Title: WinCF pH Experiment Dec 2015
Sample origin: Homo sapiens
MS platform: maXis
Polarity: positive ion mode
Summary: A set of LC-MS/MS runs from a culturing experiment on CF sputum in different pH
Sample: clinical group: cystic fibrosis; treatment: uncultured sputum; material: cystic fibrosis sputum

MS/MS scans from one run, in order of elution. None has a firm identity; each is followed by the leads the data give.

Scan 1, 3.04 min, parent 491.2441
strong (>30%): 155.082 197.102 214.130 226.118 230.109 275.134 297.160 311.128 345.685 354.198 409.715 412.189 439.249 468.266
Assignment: No confident match or formula.

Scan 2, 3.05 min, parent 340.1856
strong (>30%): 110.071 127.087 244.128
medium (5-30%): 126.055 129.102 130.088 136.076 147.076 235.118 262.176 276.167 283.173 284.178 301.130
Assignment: Small ions: 136.076 C8H10NO+, 127.087 C6H11N2O+, 126.055 C6H8NO2+.

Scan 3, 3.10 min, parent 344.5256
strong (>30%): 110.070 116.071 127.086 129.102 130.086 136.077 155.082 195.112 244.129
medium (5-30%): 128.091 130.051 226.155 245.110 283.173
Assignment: Small ions: 129.102 C6H13N2O+, 116.071 C5H10NO2+.

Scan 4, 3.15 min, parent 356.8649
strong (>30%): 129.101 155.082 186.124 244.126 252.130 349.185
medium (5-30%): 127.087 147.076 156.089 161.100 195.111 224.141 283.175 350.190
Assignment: Small ions: 147.076 C5H11N2O3+, 127.087 C6H11N2O+.

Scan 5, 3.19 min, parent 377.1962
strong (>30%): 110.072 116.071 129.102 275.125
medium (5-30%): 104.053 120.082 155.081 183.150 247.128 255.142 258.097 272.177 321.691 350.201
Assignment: Small ions: 129.102 C6H13N2O+, 116.071 C5H10NO2+.

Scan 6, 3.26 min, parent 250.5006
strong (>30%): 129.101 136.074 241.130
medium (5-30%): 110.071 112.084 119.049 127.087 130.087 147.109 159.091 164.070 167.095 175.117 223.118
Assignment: No confident match or formula.

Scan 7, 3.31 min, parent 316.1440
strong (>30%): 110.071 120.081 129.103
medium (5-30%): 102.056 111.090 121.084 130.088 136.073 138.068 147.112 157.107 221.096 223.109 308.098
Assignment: Candidate ion formulas, none certain: C17H19FN3O2+, score 0.09. Small ions: 129.103 C6H13N2O+, 120.081 C8H10N+, 102.056 C4H8NO2+.

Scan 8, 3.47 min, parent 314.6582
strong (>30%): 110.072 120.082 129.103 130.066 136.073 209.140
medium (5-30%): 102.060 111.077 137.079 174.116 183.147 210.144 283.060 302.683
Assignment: Unknown.

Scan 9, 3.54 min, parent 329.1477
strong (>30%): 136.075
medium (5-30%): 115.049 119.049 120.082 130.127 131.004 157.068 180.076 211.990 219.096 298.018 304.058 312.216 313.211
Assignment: Ion C18H21N2O4+, likely [M+H]+ of C18H20N2O4; structure open.

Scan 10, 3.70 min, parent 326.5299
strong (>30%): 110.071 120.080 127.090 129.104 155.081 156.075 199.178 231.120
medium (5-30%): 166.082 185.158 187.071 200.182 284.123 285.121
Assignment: Small ions: 120.080 C8H10N+.

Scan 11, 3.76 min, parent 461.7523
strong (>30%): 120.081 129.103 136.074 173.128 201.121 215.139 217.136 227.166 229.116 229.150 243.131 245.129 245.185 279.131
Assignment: Small ions: 129.103 C6H13N2O+, 120.081 C8H10N+.

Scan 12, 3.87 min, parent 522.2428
strong (>30%): 120.081 [C8H10N+] 127.086 [C6H11N2O+] 129.101 [C6H13N2O+] 143.117 [C7H15N2O+] 150.058 [C5H12NO2S+] 175.089 [C7H15N2OS+] 203.086 [C16H11+] 260.105 263.136
medium (5-30%): 110.071 [C5H8N3+] 136.074 159.091 [C10H11N2+] 166.086 [C9H12NO2+] 173.124
Assignment: Tentative composition C21H40N5O6S2+.

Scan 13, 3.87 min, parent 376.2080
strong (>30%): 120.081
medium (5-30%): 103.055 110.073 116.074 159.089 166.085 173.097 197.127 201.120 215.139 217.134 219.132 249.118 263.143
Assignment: Small ions: 120.081 C8H10N+.

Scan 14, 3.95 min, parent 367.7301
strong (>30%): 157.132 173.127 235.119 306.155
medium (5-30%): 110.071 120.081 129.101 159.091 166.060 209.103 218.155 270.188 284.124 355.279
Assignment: Small ions: 159.091 C10H11N2+, 120.081 C8H10N+.

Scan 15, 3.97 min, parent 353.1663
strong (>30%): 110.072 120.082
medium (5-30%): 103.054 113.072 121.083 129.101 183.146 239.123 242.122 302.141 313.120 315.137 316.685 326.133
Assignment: Small ions: 113.072 C5H9N2O+, 103.054 C8H7+.

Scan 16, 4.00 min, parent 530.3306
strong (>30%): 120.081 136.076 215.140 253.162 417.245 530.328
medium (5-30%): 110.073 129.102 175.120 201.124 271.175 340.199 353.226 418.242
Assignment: Small ions: 136.076 C8H10NO+, 129.102 C6H13N2O+, 120.081 C8H10N+.

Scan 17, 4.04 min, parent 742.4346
strong (>30%): 211.144 [C11H19N2O2+] 310.212 [C16H28N3O3+] 312.155 318.200 423.295 425.239 524.305 525.311 528.340 529.344 637.396 [C29H57N4O11+]
medium (5-30%): 228.170 [C11H22N3O2+] 311.213 426.243
Assignment: Ion C34H60N7O11+, likely [M+H]+ of C34H59N7O11; structure open.

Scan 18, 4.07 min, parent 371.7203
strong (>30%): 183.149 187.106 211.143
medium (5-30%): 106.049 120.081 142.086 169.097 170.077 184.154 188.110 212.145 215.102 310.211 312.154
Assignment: Small ions: 120.081 C8H10N+, 106.049 C3H8NO3+.

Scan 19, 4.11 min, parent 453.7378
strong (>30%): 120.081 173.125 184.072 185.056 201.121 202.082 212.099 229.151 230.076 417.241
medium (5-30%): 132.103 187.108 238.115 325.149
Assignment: Small ions: 120.081 C8H10N+.

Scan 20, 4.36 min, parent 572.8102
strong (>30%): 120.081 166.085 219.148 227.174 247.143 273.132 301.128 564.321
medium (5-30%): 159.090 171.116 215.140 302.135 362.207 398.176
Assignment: Small ions: 171.116 C13H15+, 120.081 C8H10N+.

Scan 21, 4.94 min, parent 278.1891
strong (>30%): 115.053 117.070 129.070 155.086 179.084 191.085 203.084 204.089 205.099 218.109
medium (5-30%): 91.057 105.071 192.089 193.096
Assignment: Candidate ion formulas, none certain: C20H24N+, score 0.84. The first would be C20H23N as [M+H]+. Assuming C20H24N+: fragment formulas: 191.085 C15H11+, 179.084 C14H11+, 155.086 C12H11+, 129.070 C10H9+, 117.070 C9H9+, 115.053 C9H7+.

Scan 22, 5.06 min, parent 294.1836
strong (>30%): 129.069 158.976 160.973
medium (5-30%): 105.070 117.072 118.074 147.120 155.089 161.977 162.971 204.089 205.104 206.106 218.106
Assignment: Tentative composition C20H24NO+. Much of the strong signal is not assigned to this ion.

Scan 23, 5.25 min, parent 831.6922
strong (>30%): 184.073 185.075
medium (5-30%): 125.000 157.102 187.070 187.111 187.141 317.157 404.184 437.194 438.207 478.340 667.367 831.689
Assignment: Tentative composition C47H96N2O7P+. This scan alone may not settle the call.

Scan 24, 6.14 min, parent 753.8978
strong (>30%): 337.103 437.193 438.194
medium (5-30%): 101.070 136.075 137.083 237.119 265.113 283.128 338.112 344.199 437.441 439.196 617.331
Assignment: Small ions: 101.070 C4H9N2O+.

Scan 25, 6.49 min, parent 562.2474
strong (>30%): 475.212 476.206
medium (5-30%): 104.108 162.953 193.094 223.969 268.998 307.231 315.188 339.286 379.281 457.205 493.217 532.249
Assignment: Small ions: 104.108 C5H14NO+.

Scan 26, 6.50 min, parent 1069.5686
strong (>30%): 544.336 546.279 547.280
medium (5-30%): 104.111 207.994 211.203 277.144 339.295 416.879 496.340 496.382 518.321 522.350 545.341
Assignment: Tentative composition C48H92N2NaO18P2+. Another ion of the same compound would help confirm this. Much of the strong signal is not assigned to this ion.

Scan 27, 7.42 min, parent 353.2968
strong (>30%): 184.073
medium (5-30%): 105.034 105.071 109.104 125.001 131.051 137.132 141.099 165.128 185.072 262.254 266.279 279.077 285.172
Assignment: Small ions: 137.132 C10H17+, 105.071 C8H9+.

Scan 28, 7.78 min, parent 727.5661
strong (>30%): 184.075 337.271 [C21H37O3+] 338.280 [C17H41NO3P+] 339.286
medium (5-30%): 110.110 161.129 [C7H17N2O2+] 208.112 [C15H14N+] 363.290 364.300 [C26H38N+] 365.280 544.517 585.531 659.276 668.491
Assignment: Tentative composition C41H80N2O6P+. This spectrum alone may not be enough to confirm it.

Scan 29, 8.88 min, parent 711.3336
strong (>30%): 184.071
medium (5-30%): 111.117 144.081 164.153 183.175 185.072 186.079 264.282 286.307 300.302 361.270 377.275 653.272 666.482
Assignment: Small ions: 144.081 C10H10N+, 111.117 C8H15+.
